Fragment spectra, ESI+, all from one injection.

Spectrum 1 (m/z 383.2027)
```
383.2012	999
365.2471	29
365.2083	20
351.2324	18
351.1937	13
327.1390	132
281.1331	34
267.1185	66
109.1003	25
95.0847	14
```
[M+Na]+ of C18H32O7; best candidate, uncertain: Tributyl citrate, CCCCOC(=O)CC(O)(CC(=O)OCCCC)C(=O)OCCCC. Likely class: Carboxylic acids and derivatives. tR 9.7 min.
Peak formulas, by exact mass: 95.0847 = C7H11+; 109.1003 = C8H13+; 267.1185 = C12H20NaO5+; 281.1331 = C13H22NaO5+; 327.1390 = C14H24NaO7+ loss of C4H8; 383.2012 = C18H32NaO7+ (precursor)
Structure candidates for C18H32O7 [M+Na]+, most likely first: 69% Tributyl citrate, CCCCOC(=O)CC(O)(CC(=O)OCCCC)C(=O)OCCCC; 10% tris(2-methylpropyl) 2-hydroxypropane-1,2,3-tricarboxylate, CC(C)COC(=O)CC(O)(CC(=O)OCC(C)C)C(=O)OCC(C)C; 5% dibutyl 2-(1-butylperoxyethenyl)-2-hydroxybutanedioate, C=C(OOCCCC)C(O)(CC(=O)OCCCC)C(=O)OCCCC; 16% not listed

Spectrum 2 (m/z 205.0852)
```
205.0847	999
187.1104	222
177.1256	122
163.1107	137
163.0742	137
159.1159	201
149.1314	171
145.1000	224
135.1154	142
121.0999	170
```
The ion is C12H13O3+. tR 9.7 min.

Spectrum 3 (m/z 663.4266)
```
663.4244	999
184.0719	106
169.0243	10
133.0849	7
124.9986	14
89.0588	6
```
Ranked ion formulas (unconfirmed): C32H64NaO12+, score 0.17. Fragments with one fitting formula: 133.0849 C6H13O3+, 89.0588 C4H9O2+. tR 9.7 min.

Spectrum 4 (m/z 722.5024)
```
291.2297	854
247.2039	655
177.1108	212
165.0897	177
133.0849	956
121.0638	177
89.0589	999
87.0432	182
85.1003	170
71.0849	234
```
Tentatively CCCCCCCCCc1ccc(OCCOCCOCCOCCOCCOCCOCCOCCOCCOCCOCCO)cc1 or a related isomer (C37H68O12, [M+NH4]+). Likely class: Phenol ethers. tR 9.8 min.
Peak formulas, by exact mass: 71.0849 = C5H11+; 85.1003 = C6H13+; 87.0432 = C4H7O2+; 89.0589 = C4H9O2+; 121.0638 = C8H9O+; 133.0849 = C6H13O3+; 165.0897 = C10H13O2+; 177.1108 = C8H17O4+; 247.2039 = C17H27O+; 291.2297 = C19H31O2+
Structure candidates for C37H68O12 [M+NH4]+, most likely first: 37% CCCCCCCCCc1ccc(OCCOCCOCCOCCOCCOCCOCCOCCOCCOCCOCCO)cc1; 11% CCCCCCC(C)(C)c1ccc(OCCOCCOCCOCCOCCOCCOCCOCCOCCOCCOCCO)cc1; 6% CCC(C)CCC(CC)c1ccc(OCCOCCOCCOCCOCCOCCOCCOCCOCCOCCOCCO)cc1; 46% not listed

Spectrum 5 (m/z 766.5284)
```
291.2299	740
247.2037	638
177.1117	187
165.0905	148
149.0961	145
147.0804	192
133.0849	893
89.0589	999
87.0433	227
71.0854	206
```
Tentatively CCCCCCCCCc1ccc(OCCOCCOCCOCCOCCOCCOCCOCCOCCOCCOCCOCCO)cc1 or a related isomer (C39H72O13, [M+NH4]+). tR 9.8 min.
Peak formulas, by exact mass: 71.0854 = C5H11+; 87.0433 = C4H7O2+; 89.0589 = C4H9O2+; 133.0849 = C6H13O3+; 165.0905 = C10H13O2+; 177.1117 = C8H17O4+; 247.2037 = C17H27O+; 291.2299 = C19H31O2+
Structure candidates for C39H72O13 [M+NH4]+, most likely first: 33% CCCCCCCCCc1ccc(OCCOCCOCCOCCOCCOCCOCCOCCOCCOCCOCCOCCO)cc1; 4% CCCCCCC(C)(C)c1ccc(OCCOCCOCCOCCOCCOCCOCCOCCOCCOCCOCCOCCO)cc1; 63% not listed

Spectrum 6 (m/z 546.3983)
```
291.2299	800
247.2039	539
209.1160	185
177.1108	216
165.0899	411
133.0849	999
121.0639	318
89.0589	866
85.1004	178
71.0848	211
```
Tentatively CCCCCCCCCc1ccc(OCCOCCOCCOCCOCCOCCOCCO)cc1 or a related isomer (C29H52O8, [M+NH4]+). Likely class: Benzene and substituted derivatives. tR 9.9 min.
Peak formulas, by exact mass: 71.0848 = C5H11+; 85.1004 = C6H13+; 121.0639 = C8H9O+; 165.0899 = C10H13O2+; 209.1160 = C12H17O3+; 247.2039 = C17H27O+; 291.2299 = C19H31O2+
Structure candidates for C29H52O8 [M+NH4]+, most likely first: 22% CCCCCCCCCc1ccc(OCCOCCOCCOCCOCCOCCOCCO)cc1; 18% CCCCCCC(C)(C)c1ccc(OCCOCCOCCOCCOCCOCCOCCO)cc1; 60% not listed

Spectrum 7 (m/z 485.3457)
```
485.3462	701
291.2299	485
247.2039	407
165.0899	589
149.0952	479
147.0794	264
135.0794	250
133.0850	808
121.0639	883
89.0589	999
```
Tentatively CCCCCCCCCc1ccc(OCCOCCOCCOCCOCCOCCO)cc1 or a related isomer (C27H48O7, [M+H]+). Likely class: Phenol ethers. tR 10.0 min.
Peak formulas, by exact mass: 121.0639 = C8H9O+; 135.0794 = C9H11O+; 147.0794 = C10H11O+; 149.0952 = C10H13O+; 165.0899 = C10H13O2+; 247.2039 = C17H27O+; 291.2299 = C19H31O2+; 485.3462 = C27H49O7+ (precursor)
Structure candidates for C27H48O7 [M+H]+, most likely first: 32% CCCCCCCCCc1ccc(OCCOCCOCCOCCOCCOCCO)cc1; 12% CCCCCCC(C)(C)c1ccc(OCCOCCOCCOCCOCCOCCO)cc1; 4% CCC(C)CCC(CC)c1ccc(OCCOCCOCCOCCOCCOCCO)cc1; 52% not listed

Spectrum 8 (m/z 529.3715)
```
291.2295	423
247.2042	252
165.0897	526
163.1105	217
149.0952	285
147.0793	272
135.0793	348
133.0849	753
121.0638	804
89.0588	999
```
Tentatively CCCCCCCCCc1ccc(OCCOCCOCCOCCOCCOCCOCCO)cc1 or a related isomer (C29H52O8, [M+H]+). Likely class: Phenol ethers. tR 10.0 min.
Peak formulas, by exact mass: 121.0638 = C8H9O+; 135.0793 = C9H11O+; 147.0793 = C10H11O+; 149.0952 = C10H13O+; 163.1105 = C11H15O+; 165.0897 = C10H13O2+; 247.2042 = C17H27O+; 291.2295 = C19H31O2+
Structure candidates for C29H52O8 [M+H]+, most likely first: 43% CCCCCCCCCc1ccc(OCCOCCOCCOCCOCCOCCOCCO)cc1; 5% CCCCCCC(C)(C)c1ccc(OCCOCCOCCOCCOCCOCCOCCO)cc1; 3% CCCCCCCCCc1ccccc1OCCOCCOCCOCCOCCOCCOCCO; 49% not listed

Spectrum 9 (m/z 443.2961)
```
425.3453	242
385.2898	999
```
Likely formula C22H44O7 ([M+Na]+, ion C22H44NaO7+). This scan alone may not settle the call. tR 10.0 min.
Peak formulas, by exact mass: 385.2898 = C20H42NaO5+ loss of C2H2O2
Structure candidates for C22H44O7 [M+Na]+, most likely first: 37% 3,6,9,12,15-Pentaoxaheptacosanoicacid, CCCCCCCCCCCCOCCOCCOCCOCCOCC(=O)O; 63% not listed

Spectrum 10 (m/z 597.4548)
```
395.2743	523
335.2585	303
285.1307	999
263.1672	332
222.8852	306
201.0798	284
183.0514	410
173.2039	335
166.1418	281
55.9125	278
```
Best ion formula, uncertain: C31H65O10+. This scan alone may not settle the call. tR 10.1 min.

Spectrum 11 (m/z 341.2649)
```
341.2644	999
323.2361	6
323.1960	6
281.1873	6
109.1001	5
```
The ion is C18H38NaO4+. Another ion of the same compound would help confirm this. tR 10.2 min.

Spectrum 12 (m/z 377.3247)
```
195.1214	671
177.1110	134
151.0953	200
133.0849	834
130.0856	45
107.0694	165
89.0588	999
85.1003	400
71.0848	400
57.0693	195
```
Tentatively 2-[2-[2-(2-tridecoxyethoxy)ethoxy]ethoxy]ethanol, CCCCCCCCCCCCCOCCOCCOCCOCCO or a related isomer (C21H44O5, [M+H]+). Likely class: Organooxygen compounds. tR 10.2 min.
Peak formulas, by exact mass: 57.0693 = C4H9+; 71.0848 = C5H11+; 85.1003 = C6H13+; 107.0694 = C4H11O3+; 151.0953 = C6H15O4+; 195.1214 = C8H19O5+
Structure candidates for C21H44O5 [M+H]+, most likely first: 57% 2-[2-[2-(2-tridecoxyethoxy)ethoxy]ethoxy]ethanol, CCCCCCCCCCCCCOCCOCCOCCOCCO; 43% not listed

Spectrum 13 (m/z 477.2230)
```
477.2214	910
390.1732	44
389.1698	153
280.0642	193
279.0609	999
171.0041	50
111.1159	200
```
Tentatively CC(C)C(=O)OCC(C)(C)C(OC(=O)c1ccccc1C(=O)OCc1ccccc1)C(C)C or a related isomer (C27H34O6, [M+Na]+). Likely class: Benzene and substituted derivatives. tR 10.4 min.
Peak formulas, by exact mass: 111.1159 = C8H15+; 279.0609 = C15H12NaO4+; 389.1698 = C23H26NaO4+ loss of C4H8O2; 477.2214 = C27H34NaO6+ (precursor)
Structure candidates for C27H34O6 [M+Na]+, most likely first: 56% CC(C)C(=O)OCC(C)(C)C(OC(=O)c1ccccc1C(=O)OCc1ccccc1)C(C)C; 8% CCCC(=O)OCC(C)(C)C(OC(=O)c1ccccc1C(=O)OCc1ccccc1)C(C)C; 3% CC(C)C(=O)OC(C(C)C)C(C)(C)COC(=O)c1ccccc1C(=O)OCc1ccccc1 (in silico); 33% not listed

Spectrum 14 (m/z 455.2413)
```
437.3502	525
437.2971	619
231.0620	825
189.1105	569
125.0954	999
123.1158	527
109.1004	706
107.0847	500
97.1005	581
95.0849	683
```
Best ion formula, uncertain: C27H35O6+. This scan alone may not settle the call. tR 10.4 min.
Peak formulas, by exact mass: 95.0849 = C7H11+; 97.1005 = C7H13+; 107.0847 = C8H11+; 109.1004 = C8H13+; 123.1158 = C9H15+; 125.0954 = C8H13O+; 189.1105 = C9H17O4+

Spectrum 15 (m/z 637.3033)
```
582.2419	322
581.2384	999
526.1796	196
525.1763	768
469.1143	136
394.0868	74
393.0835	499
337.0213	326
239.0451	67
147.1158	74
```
Best ion formula, uncertain: C33H51O8P2+. tR 10.5 min.
Peak formulas, by exact mass: 147.1158 = C11H15+; 239.0451 = C11H12O4P+; 337.0213 = C11H15O8P2+; 393.0835 = C15H23O8P2+; 469.1143 = C21H27O8P2+; 525.1763 = C25H35O8P2+; 581.2384 = C29H43O8P2+ loss of C4H8
Structure candidates for C33H50O8P2 [M+H]+, most likely first: 47% CC(C)(C)c1ccc(OP2(=O)OCC3(CO2)COP(=O)(Oc2ccc(C(C)(C)C)cc2C(C)(C)C)OC3)c(C(C)(C)C)c1; 53% not listed

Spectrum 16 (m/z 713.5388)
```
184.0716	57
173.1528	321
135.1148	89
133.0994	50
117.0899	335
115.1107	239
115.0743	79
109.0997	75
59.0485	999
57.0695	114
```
Best ion formula, uncertain: C37H77O12+. Likely class: Organooxygen compounds. tR 10.5 min.
Peak formulas, by exact mass: 57.0695 = C4H9+; 59.0485 = C3H7O+; 109.0997 = C8H13+; 115.0743 = C6H11O2+; 115.1107 = C7H15O+; 117.0899 = C6H13O2+; 133.0994 = C10H13+; 173.1528 = C10H21O2+
Structure candidates for C37H76O12 [M+H]+, most likely first: 21% CCCCOC(C)COC(C)COC(C)COC(C)COC(C)COC(C)COC(C)COC(C)COC(C)COC(C)COC(C)CO; 19% CCCCOCC(C)OCC(C)OCC(C)OCC(C)OCC(C)OCC(C)OCC(C)OCC(C)OCC(C)OCC(C)OCC(C)O; 60% not listed

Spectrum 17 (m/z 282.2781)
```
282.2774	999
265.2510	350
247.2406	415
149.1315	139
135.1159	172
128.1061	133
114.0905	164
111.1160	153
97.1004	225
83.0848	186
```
Tentatively the lipid FA 18:1 amide (C18H35NO, [M+H]+). tR 10.6 min.
Peak formulas, by exact mass: 83.0848 = C6H11+; 97.1004 = C7H13+; 111.1160 = C8H15+; 114.0905 = C6H12NO+; 128.1061 = C7H14NO+; 135.1159 = C10H15+; 149.1315 = C11H17+; 247.2406 = C18H31+ loss of H2O + NH3; 265.2510 = C18H33O+ loss of NH3; 282.2774 = C18H36NO+ (precursor)

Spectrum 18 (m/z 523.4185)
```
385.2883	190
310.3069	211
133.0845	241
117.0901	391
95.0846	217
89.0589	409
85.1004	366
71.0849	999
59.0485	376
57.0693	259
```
Best ion formula, uncertain: C28H59O8+. tR 10.6 min.
Peak formulas, by exact mass: 57.0693 = C4H9+; 59.0485 = C3H7O+; 71.0849 = C5H11+; 85.1004 = C6H13+; 95.0846 = C7H11+; 117.0901 = C6H13O2+

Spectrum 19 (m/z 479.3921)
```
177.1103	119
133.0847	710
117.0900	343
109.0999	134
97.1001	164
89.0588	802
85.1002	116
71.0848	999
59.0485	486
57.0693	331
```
Likely formula C26H54O7 ([M+H]+, ion C26H55O7+). Likely class: Organooxygen compounds. tR 10.6 min.
Peak formulas, by exact mass: 57.0693 = C4H9+; 59.0485 = C3H7O+; 71.0848 = C5H11+; 85.1002 = C6H13+; 97.1001 = C7H13+; 109.0999 = C8H13+; 117.0900 = C6H13O2+
Structure candidates for C26H54O7 [M+H]+, most likely first: 30% 3,6,9,12,15,18-Hexaoxadotriacontan-1-ol, CCCCCCCCCCCCCCOCCOCCOCCOCCOCCOCCO; 4% CCCCCCCCCCCCOCC(C)OCC(C)OCCOCCOCCOCCO; 66% not listed

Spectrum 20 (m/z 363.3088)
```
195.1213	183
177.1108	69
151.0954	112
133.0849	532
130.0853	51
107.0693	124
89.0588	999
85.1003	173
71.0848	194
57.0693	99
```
Tentatively 3,6,9,12-Tetraoxatetracosan-1-ol, CCCCCCCCCCCCOCCOCCOCCOCCO or a related isomer (C20H42O5, [M+H]+). Likely class: Organooxygen compounds. tR 10.6 min.
Peak formulas, by exact mass: 57.0693 = C4H9+; 71.0848 = C5H11+; 85.1003 = C6H13+; 107.0693 = C4H11O3+; 151.0954 = C6H15O4+; 195.1213 = C8H19O5+
Structure candidates for C20H42O5 [M+H]+, most likely first: 66% 3,6,9,12-Tetraoxatetracosan-1-ol, CCCCCCCCCCCCOCCOCCOCCOCCO; 34% not listed

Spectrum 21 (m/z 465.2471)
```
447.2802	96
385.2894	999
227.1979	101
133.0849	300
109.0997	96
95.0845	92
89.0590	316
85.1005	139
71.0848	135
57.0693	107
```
Best ion formula, uncertain: C25H37O8+. This scan alone may not settle the call. tR 10.6 min.
Peak formulas, by exact mass: 57.0693 = C4H9+; 71.0848 = C5H11+; 85.1005 = C6H13+; 89.0590 = C4H9O2+; 95.0845 = C7H11+; 109.0997 = C8H13+; 133.0849 = C6H13O3+; 227.1979 = C14H27O2+

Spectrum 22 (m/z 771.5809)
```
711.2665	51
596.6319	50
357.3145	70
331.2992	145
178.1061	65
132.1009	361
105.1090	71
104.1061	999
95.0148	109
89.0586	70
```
Best ion formula, uncertain: C40H83O13+. Another ion of the same compound would help confirm this. Much of the strong signal is not assigned to this ion. tR 10.7 min.

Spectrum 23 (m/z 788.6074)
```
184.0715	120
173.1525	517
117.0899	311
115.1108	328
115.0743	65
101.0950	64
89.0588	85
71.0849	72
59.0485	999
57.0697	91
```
Likely formula C40H82O13 ([M+NH4]+, ion C40H86NO13+). Likely class: Organooxygen compounds. tR 10.7 min.
Peak formulas, by exact mass: 57.0697 = C4H9+; 59.0485 = C3H7O+; 71.0849 = C5H11+; 89.0588 = C4H9O2+; 101.0950 = C6H13O+; 115.0743 = C6H11O2+; 115.1108 = C7H15O+; 117.0899 = C6H13O2+; 173.1525 = C10H21O2+; 184.0715 = C9H12O4+•
Structure candidates for C40H82O13 [M+NH4]+, most likely first: 40% CCCCOCC(C)OCC(C)OCC(C)OCC(C)OCC(C)OCC(C)OCC(C)OCC(C)OCC(C)OCC(C)OCC(C)OCC(C)O; 26% CCCCOC(C)COC(C)COC(C)COC(C)COC(C)COC(C)COC(C)COC(C)COC(C)COC(C)COC(C)COC(C)CO; 34% not listed

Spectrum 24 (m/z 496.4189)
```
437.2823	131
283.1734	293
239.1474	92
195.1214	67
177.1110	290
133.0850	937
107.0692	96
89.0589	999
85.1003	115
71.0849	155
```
Likely formula C26H54O7 ([M+NH4]+, ion C26H58NO7+). tR 10.7 min.
Peak formulas, by exact mass: 71.0849 = C5H11+; 85.1003 = C6H13+; 107.0692 = C4H11O3+; 195.1214 = C8H19O5+; 239.1474 = C10H23O6+; 283.1734 = C12H27O7+
Structure candidates for C26H54O7 [M+NH4]+, most likely first: 30% 3,6,9,12,15,18-Hexaoxadotriacontan-1-ol, CCCCCCCCCCCCCCOCCOCCOCCOCCOCCOCCO; 7% CCCCCCCCCCCCC(C)OCCOCCOCCOCCOCCOCCO (in silico); 63% not listed

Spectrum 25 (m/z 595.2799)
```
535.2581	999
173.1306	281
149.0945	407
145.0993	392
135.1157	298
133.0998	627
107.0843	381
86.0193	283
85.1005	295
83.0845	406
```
Mass differences fit C2H4O2 to 535.2581. Fragments with one fitting formula: 149.0945 C10H13O+, 135.1157 C10H15+, 133.0998 C10H13+, 107.0843 C8H11+, 85.1005 C6H13+, 83.0845 C6H11+. tR 10.7 min.

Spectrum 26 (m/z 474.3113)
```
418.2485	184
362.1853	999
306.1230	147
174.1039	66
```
Best ion formula, uncertain: C28H45NO3P+. Likely class: Benzene and substituted derivatives. tR 10.8 min.
Peak formulas, by exact mass: 306.1230 = C16H21NO3P+; 362.1853 = C20H29NO3P+; 418.2485 = C24H37NO3P+ loss of C4H8
Structure candidates for C28H44NO3P [M+H]+, most likely first: 18% CC(C)(C)c1ccc(OP(N)(=O)Oc2ccc(C(C)(C)C)cc2C(C)(C)C)c(C(C)(C)C)c1 (in silico); 82% not listed

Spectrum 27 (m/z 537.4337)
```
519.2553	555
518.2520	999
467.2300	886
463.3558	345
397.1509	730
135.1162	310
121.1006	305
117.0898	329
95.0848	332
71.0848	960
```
Likely formula C29H60O8 ([M+H]+, ion C29H61O8+). Likely class: Organooxygen compounds. This scan alone may not settle the call. tR 10.8 min.
Peak formulas, by exact mass: 71.0848 = C5H11+; 95.0848 = C7H11+; 117.0898 = C6H13O2+; 121.1006 = C9H13+; 135.1162 = C10H15+
Structure candidates for C29H60O8 [M+H]+, most likely first: 10% CCCCCCCCOCC(C)OCC(C)OCC(C)OCC(C)OCC(C)OCC(C)OCC(C)O (in silico); 90% not listed

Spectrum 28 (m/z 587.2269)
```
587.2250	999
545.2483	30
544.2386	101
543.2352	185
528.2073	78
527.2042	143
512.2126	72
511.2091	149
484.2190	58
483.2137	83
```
Best ion formula, uncertain: C35H31N4O5+. This scan alone may not settle the call. tR 10.8 min.
Peak formulas, by exact mass: 511.2091 = C33H27N4O2+ loss of C2H4O3; 527.2042 = C33H27N4O3+ loss of C2H4O2; 543.2352 = C34H31N4O3+ loss of CO2; 587.2250 = C35H31N4O5+ (precursor)
Structure candidates for C35H30N4O5 [M+H]+, most likely first: 27% C=CC1=C(C)c2cc3[nH]c(c(C=CC(=O)O)c3C)c3c4nc(cc5[nH]c(cc1n2)c(C)c5C=C)C(C)=C4C(=O)C3C(=O)OC; 73% not listed

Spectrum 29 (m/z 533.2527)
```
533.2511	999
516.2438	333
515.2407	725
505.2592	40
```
Best ion formula, uncertain: C33H33N4O3+. tR 10.8 min.
Peak formulas, by exact mass: 515.2407 = C33H31N4O2+ loss of H2O; 533.2511 = C33H33N4O3+ (precursor)

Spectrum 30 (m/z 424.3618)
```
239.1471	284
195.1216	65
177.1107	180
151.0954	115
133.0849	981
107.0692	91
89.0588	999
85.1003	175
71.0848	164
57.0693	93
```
[M+NH4]+ of C22H46O6; probably Laureth-5, CCCCCCCCCCCCOCCOCCOCCOCCOCCO or a near isomer. Likely class: Organooxygen compounds. tR 10.9 min.
Peak formulas, by exact mass: 57.0693 = C4H9+; 71.0848 = C5H11+; 85.1003 = C6H13+; 107.0692 = C4H11O3+; 151.0954 = C6H15O4+; 195.1216 = C8H19O5+; 239.1471 = C10H23O6+
Structure candidates for C22H46O6 [M+NH4]+, most likely first: 81% Laureth-5, CCCCCCCCCCCCOCCOCCOCCOCCOCCO; 19% not listed

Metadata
Source given for the study: environmental samples
Acquired on: LTQ Orbitrap Elite
Material: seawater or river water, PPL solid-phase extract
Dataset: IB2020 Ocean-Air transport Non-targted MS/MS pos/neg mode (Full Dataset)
